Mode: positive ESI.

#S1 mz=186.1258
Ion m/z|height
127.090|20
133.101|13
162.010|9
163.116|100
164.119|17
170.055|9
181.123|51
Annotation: Fragments with one fitting formula: 133.101 C10H13+. Eluted at 3.6 min.

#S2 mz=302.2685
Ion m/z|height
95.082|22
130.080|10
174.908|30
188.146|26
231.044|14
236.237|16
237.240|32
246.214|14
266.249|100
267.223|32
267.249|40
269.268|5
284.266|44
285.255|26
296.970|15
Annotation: Composition C17H36NO3+; not identified further. Some main peaks are unassigned, so the spectrum may be mixed. Eluted at 4.6 min.

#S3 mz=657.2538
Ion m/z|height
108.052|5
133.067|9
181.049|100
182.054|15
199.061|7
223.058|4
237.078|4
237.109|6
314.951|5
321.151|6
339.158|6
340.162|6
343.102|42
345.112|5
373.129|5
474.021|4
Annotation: Ion formula probably C34H41O13+. A better scan would help confirm this. (p = 0.81). Eluted at 3.9 min.
Peaks: m/z 373.129 C20H21O7+; m/z 345.112 C22H17O4+; m/z 343.102 C15H19O9+; m/z 339.158 C21H23O4+; m/z 199.061 C9H11O5+; m/z 181.049 C9H9O4+

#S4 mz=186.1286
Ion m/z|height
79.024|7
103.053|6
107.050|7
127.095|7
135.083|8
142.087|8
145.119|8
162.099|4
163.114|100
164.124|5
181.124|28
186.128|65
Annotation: No annotation. Eluted at 3.7 min.

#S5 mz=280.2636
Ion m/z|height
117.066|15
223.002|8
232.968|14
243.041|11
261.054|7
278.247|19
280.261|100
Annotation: Composition C18H34NO+; not identified further. Eluted at 4.9 min.

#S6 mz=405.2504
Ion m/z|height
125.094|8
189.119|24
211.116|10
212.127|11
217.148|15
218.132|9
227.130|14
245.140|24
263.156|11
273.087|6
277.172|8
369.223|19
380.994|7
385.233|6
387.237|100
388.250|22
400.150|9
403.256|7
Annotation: Ion formula probably C20H37O8+. Eluted at 4.3 min.
Peaks: m/z 387.237 C20H35O7+; m/z 245.140 C12H21O5+

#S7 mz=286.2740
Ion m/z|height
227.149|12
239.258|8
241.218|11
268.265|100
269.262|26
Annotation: C17H36NO2+; most likely C17H35NO2 as [M+H]+. No structure assigned. A better scan would help confirm this. (p = 0.90). Eluted at 5.2 min.
Peaks: m/z 268.265 C17H34NO+; m/z 241.218 C15H29O2+

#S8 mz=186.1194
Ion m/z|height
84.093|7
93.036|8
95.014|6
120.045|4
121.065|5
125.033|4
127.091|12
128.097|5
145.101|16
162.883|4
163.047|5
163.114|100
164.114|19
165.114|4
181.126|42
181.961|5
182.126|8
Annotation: Unknown. Eluted at 4.0 min.

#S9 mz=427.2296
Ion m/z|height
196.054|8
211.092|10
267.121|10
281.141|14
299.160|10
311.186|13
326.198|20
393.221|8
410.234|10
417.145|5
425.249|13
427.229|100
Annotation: Composition C20H36NaO8+; not identified further. Another ion of the same compound would help confirm this. Eluted at 4.3 min.

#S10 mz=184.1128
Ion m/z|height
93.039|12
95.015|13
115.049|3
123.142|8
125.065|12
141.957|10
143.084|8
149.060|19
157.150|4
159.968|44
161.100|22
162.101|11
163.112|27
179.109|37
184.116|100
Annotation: No confident match or formula. Eluted at 3.5 min.

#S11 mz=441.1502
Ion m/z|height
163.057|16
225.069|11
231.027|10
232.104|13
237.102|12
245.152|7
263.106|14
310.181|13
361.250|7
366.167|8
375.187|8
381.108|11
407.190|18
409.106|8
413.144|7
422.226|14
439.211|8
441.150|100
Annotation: Ion formula probably C22H26NaO8+. A better scan would help confirm this. Eluted at 3.8 min.

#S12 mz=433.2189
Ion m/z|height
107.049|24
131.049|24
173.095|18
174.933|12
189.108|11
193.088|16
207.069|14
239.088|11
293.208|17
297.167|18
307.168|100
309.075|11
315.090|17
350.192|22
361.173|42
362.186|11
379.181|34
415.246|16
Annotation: Ion formula probably C24H33O7+. A better scan would help confirm this. Eluted at 3.8 min.

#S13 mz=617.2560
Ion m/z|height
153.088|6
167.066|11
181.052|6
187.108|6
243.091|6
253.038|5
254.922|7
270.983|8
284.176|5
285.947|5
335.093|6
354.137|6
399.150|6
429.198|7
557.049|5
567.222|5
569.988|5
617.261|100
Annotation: Ion formula probably C30H42NaO12+. A better scan would help confirm this. Eluted at 3.7 min.

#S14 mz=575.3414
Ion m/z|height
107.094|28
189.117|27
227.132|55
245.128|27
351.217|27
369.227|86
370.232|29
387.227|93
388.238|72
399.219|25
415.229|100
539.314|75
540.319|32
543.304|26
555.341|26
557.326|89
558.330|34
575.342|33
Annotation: Composition C29H51O11+; not identified further. A better scan would help confirm this. Some main peaks are unassigned, so the spectrum may be mixed. Eluted at 5.2 min.

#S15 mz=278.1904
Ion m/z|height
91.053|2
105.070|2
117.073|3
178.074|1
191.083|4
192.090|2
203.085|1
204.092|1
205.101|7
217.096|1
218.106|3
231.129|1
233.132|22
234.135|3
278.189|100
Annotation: Composition C20H24N+; not identified further. A better scan would help confirm this. (p = 0.98). Eluted at 4.2 min.
Peaks: m/z 278.189 C20H24N+ (precursor); m/z 233.132 C18H17+; m/z 205.101 C16H13+; m/z 105.070 C8H9+; m/z 91.053 C7H7+

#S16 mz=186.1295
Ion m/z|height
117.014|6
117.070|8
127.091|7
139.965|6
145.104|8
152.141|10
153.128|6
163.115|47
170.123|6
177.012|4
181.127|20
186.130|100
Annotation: Mass differences fit H2S to 152.141. Fragments with one fitting formula: 117.070 C9H9+. Eluted at 3.6 min.

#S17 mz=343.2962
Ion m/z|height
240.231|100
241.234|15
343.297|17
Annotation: Composition C19H39N2O3+; not identified further. Likely class: Carboxylic acids and derivatives. A better scan would help confirm this. (p = 0.98). Eluted at 4.7 min.
Peaks: m/z 343.297 C19H39N2O3+ (precursor); m/z 240.231 C15H30NO+

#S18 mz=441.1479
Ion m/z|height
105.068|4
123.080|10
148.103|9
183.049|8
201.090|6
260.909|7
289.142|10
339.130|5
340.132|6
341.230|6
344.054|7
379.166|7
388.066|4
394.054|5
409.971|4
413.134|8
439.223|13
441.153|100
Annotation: Ion formula probably C22H26NaO8+. A better scan would help confirm this. Eluted at 3.8 min.

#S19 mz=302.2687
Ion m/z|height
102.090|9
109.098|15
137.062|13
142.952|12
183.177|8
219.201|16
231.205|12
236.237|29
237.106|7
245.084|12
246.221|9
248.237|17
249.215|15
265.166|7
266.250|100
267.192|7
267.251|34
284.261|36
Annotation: Composition C17H36NO3+; not identified further. A better scan would help confirm this. Eluted at 4.6 min.

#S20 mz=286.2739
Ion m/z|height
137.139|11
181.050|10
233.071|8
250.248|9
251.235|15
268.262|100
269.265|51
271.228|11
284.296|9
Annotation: Composition C17H36NO2+; not identified further. A better scan would help confirm this. (p = 0.98). Eluted at 5.2 min.
Peaks: m/z 268.262 C17H34NO+; m/z 251.235 C17H31O+
Chance of each structure for C17H35NO2 [M+H]+: 0.10 3-hydroxy-N-methylhexadecanamide, CCCCCCCCCCCCCC(O)CC(=O)NC; 0.90 other

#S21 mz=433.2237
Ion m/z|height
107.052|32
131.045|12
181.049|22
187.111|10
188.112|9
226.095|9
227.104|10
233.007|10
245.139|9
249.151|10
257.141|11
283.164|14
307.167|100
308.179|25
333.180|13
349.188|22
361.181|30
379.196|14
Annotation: Ion formula probably C24H33O7+. A better scan would help confirm this. Eluted at 3.7 min.

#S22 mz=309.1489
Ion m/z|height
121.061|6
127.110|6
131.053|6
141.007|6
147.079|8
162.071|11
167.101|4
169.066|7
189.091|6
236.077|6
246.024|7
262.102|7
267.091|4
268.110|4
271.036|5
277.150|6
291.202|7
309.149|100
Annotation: Ion formula probably C20H21O3+. Eluted at 4.9 min.

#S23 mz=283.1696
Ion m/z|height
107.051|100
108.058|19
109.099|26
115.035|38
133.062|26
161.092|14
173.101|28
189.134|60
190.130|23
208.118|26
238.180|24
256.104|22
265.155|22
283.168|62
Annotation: Ion formula probably C19H23O2+. Some main peaks are unassigned, so the spectrum may be mixed. Eluted at 3.8 min.

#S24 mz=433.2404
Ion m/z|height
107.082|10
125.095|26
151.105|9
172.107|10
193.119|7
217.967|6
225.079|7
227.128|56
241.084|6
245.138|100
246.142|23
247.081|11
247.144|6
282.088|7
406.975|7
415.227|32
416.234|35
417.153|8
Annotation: Ion formula probably C21H37O9+. Eluted at 4.4 min.
Peaks: m/z 247.081 C10H15O7+; m/z 245.138 C12H21O5+; m/z 227.128 C12H19O4+; m/z 125.095 C8H13O+

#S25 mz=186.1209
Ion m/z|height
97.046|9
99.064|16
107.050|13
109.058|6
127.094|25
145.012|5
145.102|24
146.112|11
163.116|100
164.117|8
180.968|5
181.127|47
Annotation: No confident match or formula. Eluted at 3.9 min.

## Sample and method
Organism: Homo sapiens
Mass spectrometer: maXis
Preparation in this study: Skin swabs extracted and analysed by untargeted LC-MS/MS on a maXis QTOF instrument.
This injection: clinical group: healthy; material: skin swab
Title: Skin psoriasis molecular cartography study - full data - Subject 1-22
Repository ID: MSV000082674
